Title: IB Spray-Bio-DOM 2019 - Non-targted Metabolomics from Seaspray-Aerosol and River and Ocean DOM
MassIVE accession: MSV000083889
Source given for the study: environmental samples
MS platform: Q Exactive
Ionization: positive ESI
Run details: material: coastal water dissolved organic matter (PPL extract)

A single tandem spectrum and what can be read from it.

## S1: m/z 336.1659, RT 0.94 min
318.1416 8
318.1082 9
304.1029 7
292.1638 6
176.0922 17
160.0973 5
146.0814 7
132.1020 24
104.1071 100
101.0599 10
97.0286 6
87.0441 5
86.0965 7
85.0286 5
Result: Ion C14H26NO8+, likely [M+H]+ of C14H25NO8; structure open. This scan alone may not settle the call. Confidence 0.71.
Peaks: 85.0286: C4H5O2+; 86.0965: C5H12N+; 87.0441: C4H7O2+; 97.0286: C5H5O2+; 101.0599: C5H9O2+; 104.1071: C5H14NO+; 132.1020: C6H14NO2+; 146.0814: C6H12NO3+; 160.0973: C7H14NO3+; 176.0922: C7H14NO4+
Structure candidates for C14H25NO8 [M+H]+, most likely first: CC1(C(=O)O)OC2C(OCCCCCN)OC(CO)C(O)C2O1, p=27%; none of these, p=73%
